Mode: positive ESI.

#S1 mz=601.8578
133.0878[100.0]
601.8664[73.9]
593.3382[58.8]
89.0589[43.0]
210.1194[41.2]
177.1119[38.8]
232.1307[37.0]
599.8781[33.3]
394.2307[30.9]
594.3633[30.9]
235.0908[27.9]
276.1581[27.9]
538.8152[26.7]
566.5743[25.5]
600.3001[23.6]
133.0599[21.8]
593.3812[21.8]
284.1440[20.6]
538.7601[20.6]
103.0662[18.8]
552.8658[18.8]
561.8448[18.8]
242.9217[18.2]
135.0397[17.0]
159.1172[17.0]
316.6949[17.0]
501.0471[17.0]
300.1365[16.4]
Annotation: Low-mass fragments fit 159.1172 C12H15+, 89.0589 C4H9O2+. Retention time: 3.6 min.

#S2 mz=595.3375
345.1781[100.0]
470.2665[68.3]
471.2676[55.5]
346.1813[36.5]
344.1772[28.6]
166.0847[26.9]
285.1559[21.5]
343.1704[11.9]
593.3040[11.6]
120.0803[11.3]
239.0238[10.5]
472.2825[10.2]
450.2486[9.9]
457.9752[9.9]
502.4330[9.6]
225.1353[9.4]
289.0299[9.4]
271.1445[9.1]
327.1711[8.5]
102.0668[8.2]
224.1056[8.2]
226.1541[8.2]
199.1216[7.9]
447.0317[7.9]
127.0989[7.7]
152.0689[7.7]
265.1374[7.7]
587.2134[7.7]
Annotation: Low-mass fragments fit 120.0803 C8H10N+. Retention time: 3.8 min.

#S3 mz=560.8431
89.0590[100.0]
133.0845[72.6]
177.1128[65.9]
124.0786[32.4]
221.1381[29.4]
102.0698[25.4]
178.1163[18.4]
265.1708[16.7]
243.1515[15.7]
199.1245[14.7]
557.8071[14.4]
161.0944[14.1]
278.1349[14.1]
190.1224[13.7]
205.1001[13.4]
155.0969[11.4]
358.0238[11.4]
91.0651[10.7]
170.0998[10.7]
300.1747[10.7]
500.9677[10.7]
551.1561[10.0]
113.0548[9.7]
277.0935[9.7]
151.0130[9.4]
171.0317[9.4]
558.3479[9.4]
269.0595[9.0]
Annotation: Low-mass fragments fit 89.0590 C4H9O2+. Retention time: 3.5 min.

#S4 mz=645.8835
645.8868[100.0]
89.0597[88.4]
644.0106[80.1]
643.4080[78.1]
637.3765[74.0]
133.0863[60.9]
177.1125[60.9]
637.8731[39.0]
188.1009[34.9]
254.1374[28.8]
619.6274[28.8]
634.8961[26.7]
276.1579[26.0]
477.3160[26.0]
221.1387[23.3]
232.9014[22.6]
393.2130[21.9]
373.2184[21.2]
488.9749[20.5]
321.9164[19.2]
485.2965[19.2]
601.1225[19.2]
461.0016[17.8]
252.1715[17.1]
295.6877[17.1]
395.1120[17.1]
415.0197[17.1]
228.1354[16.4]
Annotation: Low-mass fragments fit 133.0863 C6H13O3+, 89.0597 C4H9O2+. Retention time: 3.6 min.

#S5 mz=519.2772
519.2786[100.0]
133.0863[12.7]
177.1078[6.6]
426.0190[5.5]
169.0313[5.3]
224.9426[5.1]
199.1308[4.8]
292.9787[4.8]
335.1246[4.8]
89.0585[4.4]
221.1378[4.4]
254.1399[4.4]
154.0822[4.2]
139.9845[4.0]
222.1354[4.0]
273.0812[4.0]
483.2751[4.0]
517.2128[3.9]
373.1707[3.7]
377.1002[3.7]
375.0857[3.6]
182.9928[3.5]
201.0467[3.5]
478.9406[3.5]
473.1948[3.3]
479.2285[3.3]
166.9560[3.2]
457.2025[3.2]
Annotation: Ion formula probably C25H43O11+. A better scan would help confirm this. Retention time: 3.8 min.

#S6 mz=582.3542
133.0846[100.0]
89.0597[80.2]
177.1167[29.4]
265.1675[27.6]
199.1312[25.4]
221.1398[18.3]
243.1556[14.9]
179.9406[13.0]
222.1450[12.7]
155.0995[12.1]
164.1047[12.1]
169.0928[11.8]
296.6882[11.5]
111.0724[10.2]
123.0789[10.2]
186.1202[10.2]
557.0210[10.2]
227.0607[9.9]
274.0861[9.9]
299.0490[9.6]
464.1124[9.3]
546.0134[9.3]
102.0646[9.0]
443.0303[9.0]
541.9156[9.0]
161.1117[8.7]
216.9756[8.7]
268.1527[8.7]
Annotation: Low-mass fragments fit 89.0597 C4H9O2+. Retention time: 3.6 min.

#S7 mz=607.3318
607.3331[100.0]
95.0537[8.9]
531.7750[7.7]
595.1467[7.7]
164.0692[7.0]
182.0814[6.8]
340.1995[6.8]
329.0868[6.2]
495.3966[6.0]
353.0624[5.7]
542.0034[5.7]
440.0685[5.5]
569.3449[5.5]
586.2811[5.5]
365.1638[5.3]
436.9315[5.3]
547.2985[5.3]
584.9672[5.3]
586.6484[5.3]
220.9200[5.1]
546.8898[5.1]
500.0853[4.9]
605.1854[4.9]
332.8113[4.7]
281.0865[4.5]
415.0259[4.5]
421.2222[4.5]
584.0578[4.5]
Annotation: Ion formula probably C29H51O13+. A better scan would help confirm this. Retention time: 3.9 min.

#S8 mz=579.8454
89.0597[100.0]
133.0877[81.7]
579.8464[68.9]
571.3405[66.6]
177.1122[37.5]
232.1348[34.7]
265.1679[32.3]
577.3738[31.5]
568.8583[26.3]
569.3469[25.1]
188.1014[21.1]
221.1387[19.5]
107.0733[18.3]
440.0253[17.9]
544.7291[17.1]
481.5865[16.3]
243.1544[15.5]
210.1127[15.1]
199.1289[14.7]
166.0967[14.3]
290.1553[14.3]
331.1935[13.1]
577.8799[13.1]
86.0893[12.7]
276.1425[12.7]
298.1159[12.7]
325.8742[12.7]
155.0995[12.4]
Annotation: Low-mass fragments fit 166.0967 C8H12N3O+, 89.0597 C4H9O2+. Retention time: 3.5 min.

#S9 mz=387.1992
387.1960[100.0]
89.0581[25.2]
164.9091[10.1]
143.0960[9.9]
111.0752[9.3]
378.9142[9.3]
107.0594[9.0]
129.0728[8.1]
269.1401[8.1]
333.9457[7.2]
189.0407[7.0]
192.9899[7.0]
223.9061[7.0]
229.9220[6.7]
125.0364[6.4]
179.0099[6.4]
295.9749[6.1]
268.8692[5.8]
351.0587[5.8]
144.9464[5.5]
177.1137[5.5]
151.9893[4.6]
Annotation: Ion formula C17H32NaO8+; adduct and structure open. This ion alone may not settle the call. Retention time: 3.6 min.

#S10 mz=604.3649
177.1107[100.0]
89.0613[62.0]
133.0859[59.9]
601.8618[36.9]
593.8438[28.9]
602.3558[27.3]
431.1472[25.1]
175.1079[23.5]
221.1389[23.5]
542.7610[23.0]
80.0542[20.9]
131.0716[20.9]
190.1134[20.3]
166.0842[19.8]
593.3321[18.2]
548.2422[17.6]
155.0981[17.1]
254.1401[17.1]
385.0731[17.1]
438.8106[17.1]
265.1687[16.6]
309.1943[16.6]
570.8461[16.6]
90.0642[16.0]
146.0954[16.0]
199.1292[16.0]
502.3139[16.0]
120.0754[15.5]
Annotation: Ion formula probably C30H54NO11+. A better scan would help confirm this. Retention time: 3.6 min.

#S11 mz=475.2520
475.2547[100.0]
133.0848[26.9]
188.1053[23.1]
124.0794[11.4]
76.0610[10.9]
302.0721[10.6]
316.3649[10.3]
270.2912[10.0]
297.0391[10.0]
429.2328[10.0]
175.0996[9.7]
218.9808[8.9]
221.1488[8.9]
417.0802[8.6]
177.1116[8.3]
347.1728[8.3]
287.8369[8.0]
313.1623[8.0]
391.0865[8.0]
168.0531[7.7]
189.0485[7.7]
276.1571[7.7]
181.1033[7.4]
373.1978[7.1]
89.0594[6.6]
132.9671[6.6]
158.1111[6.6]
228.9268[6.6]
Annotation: Low-mass fragments fit 89.0594 C4H9O2+. Retention time: 3.7 min.

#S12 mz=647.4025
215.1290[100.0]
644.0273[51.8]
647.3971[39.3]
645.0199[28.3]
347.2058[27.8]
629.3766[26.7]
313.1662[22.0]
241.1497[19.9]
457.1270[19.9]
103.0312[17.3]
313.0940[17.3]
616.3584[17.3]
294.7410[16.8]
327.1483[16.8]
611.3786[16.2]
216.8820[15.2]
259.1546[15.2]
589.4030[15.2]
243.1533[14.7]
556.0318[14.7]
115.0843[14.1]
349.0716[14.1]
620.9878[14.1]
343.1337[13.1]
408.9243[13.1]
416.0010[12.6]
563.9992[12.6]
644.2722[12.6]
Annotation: Losses from the precursor: CH5N to 616.3584, 2 H2O to 611.3786. Retention time: 3.9 min.

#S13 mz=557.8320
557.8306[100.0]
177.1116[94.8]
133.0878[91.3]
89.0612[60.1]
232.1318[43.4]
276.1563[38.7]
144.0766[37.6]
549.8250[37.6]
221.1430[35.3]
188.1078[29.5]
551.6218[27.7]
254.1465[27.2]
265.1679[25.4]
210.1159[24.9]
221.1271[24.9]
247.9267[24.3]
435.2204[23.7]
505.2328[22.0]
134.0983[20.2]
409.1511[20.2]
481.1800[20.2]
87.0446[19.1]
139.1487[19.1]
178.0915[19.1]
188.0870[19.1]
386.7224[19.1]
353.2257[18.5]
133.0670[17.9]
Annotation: Low-mass fragments fit 139.1487 C10H19+, 87.0446 C4H7O2+. Retention time: 3.5 min.

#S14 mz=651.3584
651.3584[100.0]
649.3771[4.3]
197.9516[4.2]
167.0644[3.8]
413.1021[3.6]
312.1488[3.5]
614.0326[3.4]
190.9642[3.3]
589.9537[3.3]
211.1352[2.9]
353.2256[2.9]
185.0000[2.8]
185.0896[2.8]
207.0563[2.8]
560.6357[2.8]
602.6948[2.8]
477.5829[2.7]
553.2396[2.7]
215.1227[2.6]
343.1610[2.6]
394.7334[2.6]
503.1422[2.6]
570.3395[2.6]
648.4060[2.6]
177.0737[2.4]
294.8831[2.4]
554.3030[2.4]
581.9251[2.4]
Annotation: Ion formula probably C29H56NaO14+. This ion alone may not settle the call. Retention time: 3.9 min.

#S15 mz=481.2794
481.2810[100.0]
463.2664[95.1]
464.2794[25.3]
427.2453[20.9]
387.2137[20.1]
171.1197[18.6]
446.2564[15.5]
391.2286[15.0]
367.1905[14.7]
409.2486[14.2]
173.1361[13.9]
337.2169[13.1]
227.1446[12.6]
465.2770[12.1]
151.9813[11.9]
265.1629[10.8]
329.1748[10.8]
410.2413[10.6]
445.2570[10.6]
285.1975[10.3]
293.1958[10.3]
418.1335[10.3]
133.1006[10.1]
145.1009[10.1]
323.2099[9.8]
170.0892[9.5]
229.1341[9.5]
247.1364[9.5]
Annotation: Losses from the precursor: H2O to 463.2664, 2 H2O to 445.2570, 3 H2O to 427.2453. Low-mass fragments fit 145.1009 C11H13+, 133.1006 C10H13+. Retention time: 3.8 min.

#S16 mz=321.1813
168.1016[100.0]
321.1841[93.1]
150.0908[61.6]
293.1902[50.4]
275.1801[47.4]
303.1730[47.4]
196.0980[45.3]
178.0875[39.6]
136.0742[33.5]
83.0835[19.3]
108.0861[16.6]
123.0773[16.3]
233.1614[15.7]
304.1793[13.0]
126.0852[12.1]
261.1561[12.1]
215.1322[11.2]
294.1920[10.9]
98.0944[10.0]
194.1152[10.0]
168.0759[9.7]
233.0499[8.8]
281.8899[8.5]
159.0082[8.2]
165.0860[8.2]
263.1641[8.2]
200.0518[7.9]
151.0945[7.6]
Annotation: Not annotated. Retention time: 3.5 min.

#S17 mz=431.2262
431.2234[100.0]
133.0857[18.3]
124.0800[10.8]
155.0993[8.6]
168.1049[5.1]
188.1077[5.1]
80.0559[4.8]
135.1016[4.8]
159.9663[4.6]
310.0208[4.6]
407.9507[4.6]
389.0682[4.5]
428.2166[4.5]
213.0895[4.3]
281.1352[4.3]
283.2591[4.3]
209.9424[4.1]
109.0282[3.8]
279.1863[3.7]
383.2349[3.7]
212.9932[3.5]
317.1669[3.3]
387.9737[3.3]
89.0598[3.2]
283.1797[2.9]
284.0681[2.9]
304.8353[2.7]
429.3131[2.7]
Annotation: Ion formula probably C19H36NaO9+. This ion alone may not settle the call. Retention time: 3.6 min.

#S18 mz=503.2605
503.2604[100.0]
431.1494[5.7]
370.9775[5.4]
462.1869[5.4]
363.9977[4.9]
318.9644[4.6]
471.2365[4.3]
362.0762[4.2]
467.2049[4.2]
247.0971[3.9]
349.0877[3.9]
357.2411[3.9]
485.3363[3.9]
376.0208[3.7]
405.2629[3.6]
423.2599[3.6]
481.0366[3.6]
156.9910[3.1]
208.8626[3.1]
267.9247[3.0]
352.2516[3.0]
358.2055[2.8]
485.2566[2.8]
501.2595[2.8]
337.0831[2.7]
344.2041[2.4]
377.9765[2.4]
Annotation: Ion formula probably C26H40NaO8+. Retention time: 3.6 min.

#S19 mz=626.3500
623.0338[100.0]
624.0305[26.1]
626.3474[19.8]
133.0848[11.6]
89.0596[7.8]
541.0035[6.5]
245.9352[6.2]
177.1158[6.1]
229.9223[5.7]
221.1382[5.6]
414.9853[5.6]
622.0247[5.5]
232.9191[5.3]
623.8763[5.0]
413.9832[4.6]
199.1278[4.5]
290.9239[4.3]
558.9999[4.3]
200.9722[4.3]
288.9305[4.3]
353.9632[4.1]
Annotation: Ion formula probably C30H53NNaO11+. This ion alone may not settle the call. Much of the strong signal is not assigned to this ion. Retention time: 3.6 min.

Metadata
Species: Homo sapiens
Acquired on: maXis impact HD
This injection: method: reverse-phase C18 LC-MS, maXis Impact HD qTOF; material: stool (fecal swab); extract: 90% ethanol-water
Data set: American Gut Phase 1 - Metabolomics
Keywords: human, stool, fecal, metabolome
